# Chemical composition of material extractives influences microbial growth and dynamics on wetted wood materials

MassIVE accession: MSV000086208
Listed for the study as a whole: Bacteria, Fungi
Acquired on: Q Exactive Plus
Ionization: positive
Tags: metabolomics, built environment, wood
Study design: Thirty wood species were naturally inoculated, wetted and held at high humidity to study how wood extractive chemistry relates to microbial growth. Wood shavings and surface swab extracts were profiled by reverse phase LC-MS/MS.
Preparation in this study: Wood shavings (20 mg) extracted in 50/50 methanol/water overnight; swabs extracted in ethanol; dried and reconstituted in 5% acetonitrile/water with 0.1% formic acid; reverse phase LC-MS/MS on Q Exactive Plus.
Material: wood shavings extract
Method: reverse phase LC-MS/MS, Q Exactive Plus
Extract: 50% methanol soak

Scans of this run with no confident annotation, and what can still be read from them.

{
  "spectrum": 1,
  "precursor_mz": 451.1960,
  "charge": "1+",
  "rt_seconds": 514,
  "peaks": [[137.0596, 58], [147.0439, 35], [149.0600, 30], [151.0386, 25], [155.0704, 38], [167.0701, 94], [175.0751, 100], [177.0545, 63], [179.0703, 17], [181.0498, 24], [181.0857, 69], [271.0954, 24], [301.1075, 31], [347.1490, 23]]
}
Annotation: Ion C23H31O9+, likely [M+H]+ of C23H30O9; structure open. (p = 0.90).
Assigned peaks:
- 137.0596: C8H9O2+
- 147.0439: C9H7O2+
- 149.0600: C9H9O2+
- 151.0386: C8H7O3+
- 155.0704: C8H11O3+
- 167.0701: C9H11O3+
- 175.0751: C11H11O2+
- 177.0545: C10H9O3+
- 179.0703: C10H11O3+
- 181.0498: C9H9O4+
- 181.0857: C10H13O3+
- 271.0954: C16H15O4+
- 301.1075: C17H17O5+
- 347.1490: C19H23O6+

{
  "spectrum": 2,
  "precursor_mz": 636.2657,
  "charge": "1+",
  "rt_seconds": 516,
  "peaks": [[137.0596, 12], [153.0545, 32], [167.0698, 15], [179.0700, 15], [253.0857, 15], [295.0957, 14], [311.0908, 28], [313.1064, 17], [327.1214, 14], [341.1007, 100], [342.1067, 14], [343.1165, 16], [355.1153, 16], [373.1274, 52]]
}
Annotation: [M+NH4]+ of C31H38O13; a weak lead is COc1cc(C(O)C(CO)Oc2c(OC)cc(C3Oc4c(OC)cc(C(O)C(O)CO)cc4C3CO)cc2OC)ccc1O or something close to it. (p = 0.52).
Assigned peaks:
- 137.0596: C8H9O2+
- 153.0545: C8H9O3+
- 167.0698: C9H11O3+
- 179.0700: C10H11O3+
- 253.0857: C16H13O3+
- 295.0957: C18H15O4+
- 311.0908: C18H15O5+
- 313.1064: C18H17O5+
- 327.1214: C19H19O5+
- 341.1007: C19H17O6+
- 343.1165: C19H19O6+
- 355.1153: C20H19O6+
- 373.1274: C20H21O7+
Structure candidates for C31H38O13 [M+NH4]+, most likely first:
- COc1cc(C(O)C(CO)Oc2c(OC)cc(C3Oc4c(OC)cc(C(O)C(O)CO)cc4C3CO)cc2OC)ccc1O, p=0.32
- not listed, p=0.68

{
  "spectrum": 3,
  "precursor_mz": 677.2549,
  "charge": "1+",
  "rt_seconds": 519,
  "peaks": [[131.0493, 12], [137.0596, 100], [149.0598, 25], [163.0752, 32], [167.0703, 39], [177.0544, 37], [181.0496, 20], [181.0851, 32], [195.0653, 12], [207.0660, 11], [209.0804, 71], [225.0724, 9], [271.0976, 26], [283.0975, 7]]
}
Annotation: Candidate ion formulas, none certain: C32H41N2O14+ (score 0.13, explains 100%). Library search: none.

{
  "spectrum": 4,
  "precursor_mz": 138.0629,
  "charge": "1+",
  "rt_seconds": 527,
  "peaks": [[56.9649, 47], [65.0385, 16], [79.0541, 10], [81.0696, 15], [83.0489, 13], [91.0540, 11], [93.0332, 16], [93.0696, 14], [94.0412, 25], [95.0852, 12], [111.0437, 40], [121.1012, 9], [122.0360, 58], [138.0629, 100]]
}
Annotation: Best ion formula, uncertain: C8H9O2+. The selected precursor is its M+1 isotope peak. (p = 0.78)

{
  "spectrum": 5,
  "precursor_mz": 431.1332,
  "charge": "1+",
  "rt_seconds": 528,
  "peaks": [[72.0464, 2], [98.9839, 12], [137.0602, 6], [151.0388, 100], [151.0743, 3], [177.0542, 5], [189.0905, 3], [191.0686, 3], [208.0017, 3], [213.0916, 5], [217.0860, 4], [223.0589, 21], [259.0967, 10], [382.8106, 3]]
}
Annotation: Best ion formula, uncertain: C22H23O9+. (p = 0.79).
Assigned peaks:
- 137.0602: C8H9O2+
- 151.0388: C8H7O3+
- 177.0542: C10H9O3+
- 213.0916: C14H13O2+
- 217.0860: C13H13O3+
- 223.0589: C11H11O5+
- 259.0967: C15H15O4+

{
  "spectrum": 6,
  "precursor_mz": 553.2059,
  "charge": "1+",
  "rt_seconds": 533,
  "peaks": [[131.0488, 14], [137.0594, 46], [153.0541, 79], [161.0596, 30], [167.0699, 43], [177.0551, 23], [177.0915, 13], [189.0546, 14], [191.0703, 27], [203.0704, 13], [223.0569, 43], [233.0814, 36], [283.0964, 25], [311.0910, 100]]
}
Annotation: Best ion formula, uncertain: C30H33O10+. (p = 0.59).
Assigned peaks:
- 131.0488: C9H7O+
- 137.0594: C8H9O2+
- 153.0541: C8H9O3+
- 161.0596: C10H9O2+
- 167.0699: C9H11O3+
- 177.0551: C10H9O3+
- 177.0915: C11H13O2+
- 189.0546: C11H9O3+
- 191.0703: C11H11O3+
- 203.0704: C12H11O3+
- 233.0814: C13H13O4+
- 283.0964: C17H15O4+
- 311.0910: C18H15O5+

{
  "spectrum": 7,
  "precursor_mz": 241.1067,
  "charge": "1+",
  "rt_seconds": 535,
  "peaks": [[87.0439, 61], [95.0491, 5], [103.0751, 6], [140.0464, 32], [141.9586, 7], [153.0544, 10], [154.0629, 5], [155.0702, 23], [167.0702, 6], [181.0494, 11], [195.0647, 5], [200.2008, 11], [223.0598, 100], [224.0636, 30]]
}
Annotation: Ion C12H17O5+, likely [M+H]+ of C12H16O5; structure open. Much of the strong signal is not assigned to this ion.

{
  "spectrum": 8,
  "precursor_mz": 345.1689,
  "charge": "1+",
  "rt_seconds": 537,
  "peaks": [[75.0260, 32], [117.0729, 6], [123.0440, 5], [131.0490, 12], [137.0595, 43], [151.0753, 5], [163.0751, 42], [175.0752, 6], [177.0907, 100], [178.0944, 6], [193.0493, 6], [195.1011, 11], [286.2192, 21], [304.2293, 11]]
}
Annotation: Ion C20H25O5+, likely [M+H]+ of C20H24O5; structure open. (p = 0.81).
Assigned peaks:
- 123.0440: C7H7O2+
- 131.0490: C9H7O+
- 137.0595: C8H9O2+
- 151.0753: C9H11O2+
- 163.0751: C10H11O2+
- 175.0752: C11H11O2+
- 177.0907: C11H13O2+
- 193.0493: C10H9O4+
- 195.1011: C11H15O3+
Structure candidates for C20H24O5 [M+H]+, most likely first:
- COc1cc(C2CCc3cc(CCCO)cc(OC)c3O2)ccc1O (in silico), p=0.12
- COc1cc(C2Oc3c(OC)cc(CCCO)cc3C2C)ccc1O, p=0.04
- not listed, p=0.84
